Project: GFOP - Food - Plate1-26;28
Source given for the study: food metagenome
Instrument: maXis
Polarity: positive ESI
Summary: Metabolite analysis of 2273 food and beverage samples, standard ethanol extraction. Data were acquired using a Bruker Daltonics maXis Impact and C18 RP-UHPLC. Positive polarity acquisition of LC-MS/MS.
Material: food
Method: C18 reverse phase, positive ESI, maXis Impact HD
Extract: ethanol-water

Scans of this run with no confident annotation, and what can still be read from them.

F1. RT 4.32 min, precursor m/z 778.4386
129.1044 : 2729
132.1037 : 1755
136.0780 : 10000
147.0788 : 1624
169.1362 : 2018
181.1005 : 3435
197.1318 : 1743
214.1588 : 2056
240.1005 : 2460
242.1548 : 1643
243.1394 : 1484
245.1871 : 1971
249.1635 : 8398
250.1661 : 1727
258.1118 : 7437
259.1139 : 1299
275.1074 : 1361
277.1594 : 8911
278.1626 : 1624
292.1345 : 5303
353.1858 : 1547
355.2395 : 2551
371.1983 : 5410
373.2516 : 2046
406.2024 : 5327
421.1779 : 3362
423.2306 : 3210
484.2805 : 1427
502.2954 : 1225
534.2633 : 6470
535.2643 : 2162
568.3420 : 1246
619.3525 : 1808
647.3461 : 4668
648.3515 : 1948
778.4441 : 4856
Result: Best ion formula, uncertain: C38H56N11O7+. A better scan would help confirm this.
Peak assignments: 147.0788: C8H9N3+• | 214.1588: C15H20N+ | 242.1548: C16H20NO+ | 243.1394: C16H19O2+ | 245.1871: C12H25N2O3+ | 249.1635: C19H21+ | 258.1118: C11H12N7O+ | 277.1594: C20H21O+ | 355.2395: C22H31N2O2+ | 778.4441: C38H56N11O7+ precursor

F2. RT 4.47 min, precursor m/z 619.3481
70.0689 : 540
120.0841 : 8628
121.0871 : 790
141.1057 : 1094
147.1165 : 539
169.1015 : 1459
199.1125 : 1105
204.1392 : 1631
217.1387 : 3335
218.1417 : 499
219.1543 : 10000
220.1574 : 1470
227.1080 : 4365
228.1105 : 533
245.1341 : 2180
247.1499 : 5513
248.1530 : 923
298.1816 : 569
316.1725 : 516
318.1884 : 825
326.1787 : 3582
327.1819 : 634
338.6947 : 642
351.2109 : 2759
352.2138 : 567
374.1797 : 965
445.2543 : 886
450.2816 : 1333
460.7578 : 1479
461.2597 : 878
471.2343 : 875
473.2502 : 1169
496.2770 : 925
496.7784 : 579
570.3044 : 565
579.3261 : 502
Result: Best ion formula, uncertain: C30H47N6O8+. The call may need more than this one scan.

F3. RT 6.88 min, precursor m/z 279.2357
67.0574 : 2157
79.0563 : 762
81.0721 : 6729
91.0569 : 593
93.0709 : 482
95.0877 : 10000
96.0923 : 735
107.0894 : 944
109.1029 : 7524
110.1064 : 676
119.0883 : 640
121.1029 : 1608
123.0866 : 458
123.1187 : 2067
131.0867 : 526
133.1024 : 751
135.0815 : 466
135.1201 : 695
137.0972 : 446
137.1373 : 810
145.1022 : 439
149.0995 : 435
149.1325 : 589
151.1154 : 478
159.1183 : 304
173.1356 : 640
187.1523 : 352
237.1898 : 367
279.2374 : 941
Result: No formula scored well. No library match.

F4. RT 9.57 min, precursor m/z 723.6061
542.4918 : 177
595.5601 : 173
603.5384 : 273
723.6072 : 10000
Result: Best ion formula, uncertain: C46H79N2O4+.
Peak assignments: 542.4918: C36H64NO2+ | 595.5601: C40H71N2O+ | 603.5384: C39H71O4+ | 723.6072: C46H79N2O4+ precursor

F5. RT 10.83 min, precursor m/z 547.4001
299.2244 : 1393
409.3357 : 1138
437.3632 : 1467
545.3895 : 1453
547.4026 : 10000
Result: Best ion formula, uncertain: C31H56NaO6+.
Peak assignments: 299.2244: C17H31O4+ | 409.3357: C25H45O4+ | 547.4026: C31H56NaO6+ precursor

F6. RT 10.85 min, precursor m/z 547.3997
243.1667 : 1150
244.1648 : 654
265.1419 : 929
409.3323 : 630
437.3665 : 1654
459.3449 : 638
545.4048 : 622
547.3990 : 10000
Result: Best ion formula, uncertain: C31H56NaO6+.
Peak assignments: 265.1419: C13H22NaO4+ | 437.3665: C27H49O4+ | 459.3449: C27H48NaO4+ (C4H8O2 lost) | 547.3990: C31H56NaO6+ precursor

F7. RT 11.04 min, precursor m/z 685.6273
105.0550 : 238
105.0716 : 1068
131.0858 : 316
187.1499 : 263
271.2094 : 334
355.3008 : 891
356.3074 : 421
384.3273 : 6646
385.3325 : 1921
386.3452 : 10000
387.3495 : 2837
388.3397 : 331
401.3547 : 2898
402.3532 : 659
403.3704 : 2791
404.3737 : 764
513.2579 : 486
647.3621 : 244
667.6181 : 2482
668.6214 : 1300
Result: Best ion formula, uncertain: C44H81N2O3+.
Peak assignments: 355.3008: C25H39O+ | 384.3273: C26H42NO+ | 386.3452: C26H44NO+ | 401.3547: C26H45N2O+ | 403.3704: C26H47N2O+ | 667.6181: C44H79N2O2+ (H2O lost) | 668.6214: C44H80N2O2+•
Possible structures for C44H80N2O3 [M+H]+ (probability): CCCCCCCCCCCCCCCCCC(=O)NCc1cccc(CNC(=O)CCCCCCCCCCC(O)CCCCCC)c1 (26%) | not listed (74%)

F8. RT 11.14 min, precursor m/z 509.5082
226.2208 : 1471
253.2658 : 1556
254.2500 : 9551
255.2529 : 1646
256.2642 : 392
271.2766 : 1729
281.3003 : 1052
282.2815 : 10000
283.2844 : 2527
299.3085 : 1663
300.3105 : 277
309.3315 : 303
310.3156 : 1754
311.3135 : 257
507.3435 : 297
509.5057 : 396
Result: [M+H]+ of C32H64N2O2; a weak lead is N-[2-(tetradecanoylamino)ethyl]hexadecanamide, CCCCCCCCCCCCCCCC(=O)NCCNC(=O)CCCCCCCCCCCCC or something close to it. Likely class: Fatty Acyls.
Peak assignments: 253.2658: C16H33N2+ | 254.2500: C16H32NO+ | 271.2766: C16H35N2O+ | 282.2815: C18H36NO+ | 299.3085: C18H39N2O+ | 509.5057: C32H65N2O2+ precursor
Possible structures for C32H64N2O2 [M+H]+ (probability): N-[2-(tetradecanoylamino)ethyl]hexadecanamide, CCCCCCCCCCCCCCCC(=O)NCCNC(=O)CCCCCCCCCCCCC (50%) | not listed (50%)

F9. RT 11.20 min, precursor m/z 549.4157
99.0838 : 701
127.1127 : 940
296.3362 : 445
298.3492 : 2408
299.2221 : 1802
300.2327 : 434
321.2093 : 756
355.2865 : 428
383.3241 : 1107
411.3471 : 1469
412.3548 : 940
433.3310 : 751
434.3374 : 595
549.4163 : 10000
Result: Best ion formula, uncertain: C31H58NaO6+. A better scan would help confirm this.
Peak assignments: 127.1127: C8H15O+ | 355.2865: C21H39O4+ | 433.3310: C25H46NaO4+ | 549.4163: C31H58NaO6+ precursor

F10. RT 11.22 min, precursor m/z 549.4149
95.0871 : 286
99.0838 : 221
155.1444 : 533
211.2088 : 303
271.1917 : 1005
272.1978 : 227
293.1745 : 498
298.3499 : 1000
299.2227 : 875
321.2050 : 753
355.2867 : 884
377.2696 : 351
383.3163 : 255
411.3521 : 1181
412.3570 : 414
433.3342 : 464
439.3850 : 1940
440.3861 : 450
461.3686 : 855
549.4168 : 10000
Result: The ion is C31H58NaO6+.

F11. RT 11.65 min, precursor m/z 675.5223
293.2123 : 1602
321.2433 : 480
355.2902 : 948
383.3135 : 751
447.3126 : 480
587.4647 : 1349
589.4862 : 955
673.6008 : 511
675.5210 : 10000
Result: Best ion formula, uncertain: C39H72NaO7+.
Peak assignments: 293.2123: C18H29O3+ | 383.3135: C21H44NaO4+ | 447.3126: C25H44NaO5+ | 587.4647: C35H64NaO5+ (C4H8O2 lost) | 675.5210: C39H72NaO7+ precursor

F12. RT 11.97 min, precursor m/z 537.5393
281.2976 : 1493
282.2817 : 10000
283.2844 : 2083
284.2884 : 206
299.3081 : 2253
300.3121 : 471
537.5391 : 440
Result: [M+H]+ of C34H68N2O2; a weak lead is N-[2-(hexadecanoylamino)ethyl]hexadecanamide, CCCCCCCCCCCCCCCC(=O)NCCNC(=O)CCCCCCCCCCCCCCC or something close to it. Likely class: Fatty Acyls.
Peak assignments: 281.2976: C18H37N2+ | 282.2817: C18H36NO+ | 299.3081: C18H39N2O+ | 537.5391: C34H69N2O2+ precursor
Possible structures for C34H68N2O2 [M+H]+ (probability): N-[2-(hexadecanoylamino)ethyl]hexadecanamide, CCCCCCCCCCCCCCCC(=O)NCCNC(=O)CCCCCCCCCCCCCCC (68%) | not listed (32%)

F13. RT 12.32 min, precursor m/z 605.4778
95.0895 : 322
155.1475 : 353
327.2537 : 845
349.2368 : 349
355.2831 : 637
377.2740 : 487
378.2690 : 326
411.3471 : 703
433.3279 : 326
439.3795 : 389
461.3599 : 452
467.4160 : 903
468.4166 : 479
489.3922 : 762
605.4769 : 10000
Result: The ion is C35H66NaO6+. Likely class: Glycerolipids.
Peak assignments: 349.2368: C19H34NaO4+ | 355.2831: C19H40NaO4+ | 433.3279: C25H46NaO4+ | 461.3599: C27H50NaO4+ | 489.3922: C29H54NaO4+ | 605.4769: C35H66NaO6+ precursor

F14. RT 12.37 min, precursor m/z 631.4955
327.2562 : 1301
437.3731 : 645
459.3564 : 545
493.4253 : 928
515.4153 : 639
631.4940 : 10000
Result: Likely formula C37H68O6 ([M+Na]+, ion C37H68NaO6+). Likely class: Glycerolipids. A better scan would help confirm this.
Peak assignments: 327.2562: C19H35O4+ | 631.4940: C37H68NaO6+ precursor

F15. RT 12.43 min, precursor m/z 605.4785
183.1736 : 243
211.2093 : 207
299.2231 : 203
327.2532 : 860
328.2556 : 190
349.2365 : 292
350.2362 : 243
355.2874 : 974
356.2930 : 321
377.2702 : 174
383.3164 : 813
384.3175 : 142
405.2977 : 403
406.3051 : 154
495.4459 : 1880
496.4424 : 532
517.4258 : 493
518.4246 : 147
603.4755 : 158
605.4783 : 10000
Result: Best ion formula, uncertain: C35H66NaO6+.
Peak assignments: 299.2231: C17H31O4+ | 349.2365: C19H34NaO4+ | 355.2874: C21H39O4+ | 377.2702: C21H38NaO4+ | 405.2977: C23H42NaO4+ | 495.4459: C31H59O4+

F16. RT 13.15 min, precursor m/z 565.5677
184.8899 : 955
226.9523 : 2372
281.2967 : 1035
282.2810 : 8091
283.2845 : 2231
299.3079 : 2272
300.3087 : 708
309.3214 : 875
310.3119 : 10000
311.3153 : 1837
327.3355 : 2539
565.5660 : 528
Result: Best ion formula, uncertain: C36H73N2O2+. The call may need more than this one scan.
Peak assignments: 281.2967: C18H37N2+ | 282.2810: C18H36NO+ | 299.3079: C18H39N2O+ | 310.3119: C20H40NO+ | 565.5660: C36H73N2O2+ precursor
Possible structures for C36H72N2O2 [M+H]+ (probability): N-[2-(hexadecanoylamino)ethyl]octadecanamide, CCCCCCCCCCCCCCCCCC(=O)NCCNC(=O)CCCCCCCCCCCCCCC (11%) | CCCCCCCCCCCCCCCC(=O)NCCN(CC)C(=O)CCCCCCCCCCCCCCC (in silico) (5%) | not listed (84%)

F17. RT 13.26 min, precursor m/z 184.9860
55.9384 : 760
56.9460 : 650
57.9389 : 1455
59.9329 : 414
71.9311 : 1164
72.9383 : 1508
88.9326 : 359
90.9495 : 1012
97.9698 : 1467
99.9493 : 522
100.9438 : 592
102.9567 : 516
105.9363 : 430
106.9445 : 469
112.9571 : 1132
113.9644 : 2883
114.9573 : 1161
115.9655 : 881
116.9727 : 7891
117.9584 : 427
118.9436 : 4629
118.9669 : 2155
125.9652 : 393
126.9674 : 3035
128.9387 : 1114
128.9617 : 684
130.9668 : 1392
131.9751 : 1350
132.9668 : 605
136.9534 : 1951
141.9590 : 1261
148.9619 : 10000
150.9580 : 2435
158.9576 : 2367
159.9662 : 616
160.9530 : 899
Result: Reads as inorganic or metal-containing ion.
